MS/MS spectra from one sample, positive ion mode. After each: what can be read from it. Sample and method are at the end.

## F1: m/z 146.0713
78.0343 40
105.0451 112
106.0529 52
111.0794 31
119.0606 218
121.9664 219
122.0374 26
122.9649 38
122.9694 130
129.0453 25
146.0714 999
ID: The ion is C8H8N3+. Retention 21.8 min.
Fragment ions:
78.0343 C5H4N+
105.0451 C6H5N2+
106.0529 C6H6N2+•
119.0606 C7H7N2+
129.0453 C8H5N2+
146.0714 precursor

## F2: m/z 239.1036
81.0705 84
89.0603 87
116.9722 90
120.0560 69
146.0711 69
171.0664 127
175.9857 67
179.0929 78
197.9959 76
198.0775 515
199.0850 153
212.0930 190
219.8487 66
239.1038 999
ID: Precursor loses HCN to 212.0930. By mass alone: 120.0560 C6H6N3+, 89.0603 C4H9O2+, 81.0705 C6H9+. Formula candidates: C12H11N6+ (score 0.32, explains 54%). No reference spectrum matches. Retention 22.1 min.

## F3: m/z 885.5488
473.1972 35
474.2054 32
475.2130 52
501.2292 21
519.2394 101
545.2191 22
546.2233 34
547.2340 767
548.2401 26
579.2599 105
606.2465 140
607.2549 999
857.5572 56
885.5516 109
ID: Tentatively Pheophytin-b, C=Cc1c(C)c2cc3nc(c4c5[nH]c(cc6nc(cc1[nH]2)C(C=O)=C6CC)c(C)c5C(=O)C4C(=O)OC)C(CCC(=O)OCC=C(C)CCCC(C)CCCC(C)CCCC(C)C)C3C or a related isomer (C55H72N4O6, [M+H]+). Likely class: Tetrapyrroles and derivatives. Retention 22.1 min.
Structure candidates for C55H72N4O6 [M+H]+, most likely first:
Pheophytin-b, C=Cc1c(C)c2cc3nc(c4c5[nH]c(cc6nc(cc1[nH]2)C(C=O)=C6CC)c(C)c5C(=O)C4C(=O)OC)C(CCC(=O)OCC=C(C)CCCC(C)CCCC(C)CCCC(C)C)C3C 0.39
not listed 0.61
Fragment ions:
519.2394 C32H31N4O3+
547.2340 C33H31N4O4+
579.2599 C34H35N4O5+
607.2549 C35H35N4O6+
857.5572 C54H73N4O5+
885.5516 precursor

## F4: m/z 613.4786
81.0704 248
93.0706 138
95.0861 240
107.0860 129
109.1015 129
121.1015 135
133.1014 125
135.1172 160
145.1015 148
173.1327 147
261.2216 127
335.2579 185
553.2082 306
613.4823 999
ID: The ion is C39H65O5+. Likely class: Glycerolipids. Retention 22.3 min.
Fragment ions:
81.0704 C6H9+
93.0706 C7H9+
95.0861 C7H11+
107.0860 C8H11+
109.1015 C8H13+
121.1015 C9H13+
133.1014 C10H13+
135.1172 C10H15+
145.1015 C11H13+
173.1327 C13H17+
261.2216 C18H29O+
335.2579 C21H35O3+
613.4823 precursor

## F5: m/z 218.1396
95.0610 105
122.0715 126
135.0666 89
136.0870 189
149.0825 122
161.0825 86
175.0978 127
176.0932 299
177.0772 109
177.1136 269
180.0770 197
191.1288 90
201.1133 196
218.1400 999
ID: Ion formula probably C11H16N5+. This ion alone may not settle the call. Retention 22.5 min.
Fragment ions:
95.0610 C5H7N2+
122.0715 C6H8N3+
135.0666 C6H7N4+
136.0870 C7H10N3+
149.0825 C7H9N4+
161.0825 C8H9N4+
175.0978 C9H11N4+
176.0932 C8H10N5+
191.1288 C10H15N4+
201.1133 C11H13N4+
218.1400 precursor

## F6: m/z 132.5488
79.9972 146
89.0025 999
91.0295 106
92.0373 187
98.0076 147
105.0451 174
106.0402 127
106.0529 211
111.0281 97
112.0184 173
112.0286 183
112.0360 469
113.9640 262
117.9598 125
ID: No formula scored well. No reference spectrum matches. Retention 22.6 min.

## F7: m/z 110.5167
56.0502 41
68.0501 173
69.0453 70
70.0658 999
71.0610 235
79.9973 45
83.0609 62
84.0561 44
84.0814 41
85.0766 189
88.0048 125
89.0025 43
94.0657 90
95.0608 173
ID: No formula scored well. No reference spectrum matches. Retention 22.7 min.

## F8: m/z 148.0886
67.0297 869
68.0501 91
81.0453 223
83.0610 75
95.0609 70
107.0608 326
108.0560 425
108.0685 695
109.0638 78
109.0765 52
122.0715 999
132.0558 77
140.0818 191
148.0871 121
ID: Ion formula probably C8H10N3+. Retention 22.7 min.
Fragment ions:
67.0297 C3H3N2+
68.0501 C4H6N+
81.0453 C4H5N2+
83.0610 C4H7N2+
95.0609 C5H7N2+
107.0608 C6H7N2+
108.0560 C5H6N3+
108.0685 C6H8N2+•
109.0765 C6H9N2+
122.0715 C6H8N3+
132.0558 C7H6N3+
148.0871 precursor

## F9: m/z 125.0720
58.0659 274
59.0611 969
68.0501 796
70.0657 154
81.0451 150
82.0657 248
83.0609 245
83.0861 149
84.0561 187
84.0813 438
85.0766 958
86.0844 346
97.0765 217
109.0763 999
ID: Precursor loses CO to 97.0765, C2H2O to 83.0609, HNCO to 82.0657. By mass alone: 109.0763 C6H9N2+, 97.0765 C5H9N2+, 85.0766 C4H9N2+, 84.0561 C3H6N3+, 83.0609 C4H7N2+, 82.0657 C5H8N+, 81.0451 C4H5N2+, 70.0657 C4H8N+, 68.0501 C4H6N+, 59.0611 C2H7N2+, 58.0659 C3H8N+. No formula scored well. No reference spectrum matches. Retention 22.7 min.

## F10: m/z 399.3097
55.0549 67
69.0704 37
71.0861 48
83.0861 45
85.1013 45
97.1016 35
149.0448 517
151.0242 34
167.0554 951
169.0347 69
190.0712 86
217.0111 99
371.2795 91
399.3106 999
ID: Reads as siloxane background ion. Retention 23.2 min.

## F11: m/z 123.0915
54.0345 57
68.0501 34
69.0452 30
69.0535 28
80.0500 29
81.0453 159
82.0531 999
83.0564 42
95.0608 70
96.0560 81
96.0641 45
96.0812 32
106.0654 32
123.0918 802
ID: C7H11N2+; most likely C7H10N2 as [M+H]+. No structure assigned. Retention 23.2 min.
Structure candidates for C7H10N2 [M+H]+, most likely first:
N-prop-2-enyl-1H-pyrrol-2-amine, C=CCNc1ccc[nH]1 0.26
N-prop-2-enyl-1H-pyrrol-3-amine, C=CCNc1cc[nH]c1 0.11
N-prop-2-enylpyrrol-1-amine, C=CCNn1cccc1 0.04
not listed 0.59
Fragment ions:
54.0345 C3H4N+
81.0453 C4H5N2+
95.0608 C5H7N2+
123.0918 precursor

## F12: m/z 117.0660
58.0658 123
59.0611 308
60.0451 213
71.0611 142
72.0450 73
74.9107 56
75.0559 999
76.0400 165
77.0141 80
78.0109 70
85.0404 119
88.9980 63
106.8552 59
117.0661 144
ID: C4H9N2O2+; most likely C4H8N2O2 as [M+H]+. No structure assigned. Retention 23.3 min.
Structure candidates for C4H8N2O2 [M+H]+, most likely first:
CC(=O)NNC(C)=O 0.13
N-Acetylglycinamide, CC(=O)NCC(N)=O 0.04
not listed 0.83
Fragment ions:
58.0658 C3H8N+
59.0611 C2H7N2+
60.0451 C2H6NO+
71.0611 C3H7N2+
72.0450 C3H6NO+
75.0559 C2H7N2O+
76.0400 C2H6NO2+
85.0404 C3H5N2O+
117.0661 precursor

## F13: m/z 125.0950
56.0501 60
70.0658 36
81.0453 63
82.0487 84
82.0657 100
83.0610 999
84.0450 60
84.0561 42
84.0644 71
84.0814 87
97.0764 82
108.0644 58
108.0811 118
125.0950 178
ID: By mass alone: 97.0764 C5H9N2+, 84.0814 C5H10N+, 83.0610 C4H7N2+, 82.0657 C5H8N+, 81.0453 C4H5N2+, 56.0501 C3H6N+. No formula scored well. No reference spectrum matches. Retention 23.3 min.

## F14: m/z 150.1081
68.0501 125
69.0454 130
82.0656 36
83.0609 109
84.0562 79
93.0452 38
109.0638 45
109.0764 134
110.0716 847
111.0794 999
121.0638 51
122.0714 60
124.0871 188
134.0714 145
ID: No formula scored well. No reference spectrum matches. Retention 23.3 min.

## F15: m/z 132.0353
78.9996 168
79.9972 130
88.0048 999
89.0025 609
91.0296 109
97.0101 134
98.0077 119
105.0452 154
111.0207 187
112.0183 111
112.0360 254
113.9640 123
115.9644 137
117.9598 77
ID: No formula scored well. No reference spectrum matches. Retention 23.6 min.

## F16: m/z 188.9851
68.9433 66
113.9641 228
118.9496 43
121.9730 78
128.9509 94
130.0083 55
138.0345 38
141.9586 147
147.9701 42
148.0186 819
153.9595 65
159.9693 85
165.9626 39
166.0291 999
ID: Reads as inorganic or metal-containing ion. Retention 23.8 min.

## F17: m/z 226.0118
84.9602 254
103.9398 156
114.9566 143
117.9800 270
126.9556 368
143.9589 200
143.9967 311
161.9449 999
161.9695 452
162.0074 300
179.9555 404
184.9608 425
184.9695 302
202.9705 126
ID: Reads as inorganic or metal-containing ion. Retention 24.1 min.

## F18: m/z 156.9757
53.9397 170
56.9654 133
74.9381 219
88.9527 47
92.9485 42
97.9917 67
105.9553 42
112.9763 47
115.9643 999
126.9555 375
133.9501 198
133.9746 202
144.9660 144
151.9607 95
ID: Reads as inorganic or metal-containing ion. Retention 24.1 min.

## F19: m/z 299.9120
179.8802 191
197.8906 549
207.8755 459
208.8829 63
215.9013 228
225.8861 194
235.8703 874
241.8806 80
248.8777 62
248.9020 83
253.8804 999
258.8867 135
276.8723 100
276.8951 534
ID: Reads as inorganic or metal-containing ion. Retention 24.2 min.

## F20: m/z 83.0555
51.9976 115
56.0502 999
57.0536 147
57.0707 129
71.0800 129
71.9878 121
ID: No formula scored well. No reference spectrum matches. Retention 24.3 min.

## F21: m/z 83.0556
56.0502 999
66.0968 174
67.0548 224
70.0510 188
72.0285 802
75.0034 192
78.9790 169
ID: No formula scored well. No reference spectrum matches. Retention 24.8 min.

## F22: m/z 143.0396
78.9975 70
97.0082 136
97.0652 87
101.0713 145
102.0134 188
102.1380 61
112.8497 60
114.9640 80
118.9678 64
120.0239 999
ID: By mass alone: 97.0652 C6H9O+. No formula scored well. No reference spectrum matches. Retention 24.9 min.

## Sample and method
Organism or sample type: Gossypium
MS platform: Q Exactive
Preparation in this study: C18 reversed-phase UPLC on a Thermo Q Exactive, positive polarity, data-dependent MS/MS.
Material: cotton leaves
Method: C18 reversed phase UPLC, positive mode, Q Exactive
Title: Massive Cotton pos gutcontent faeces
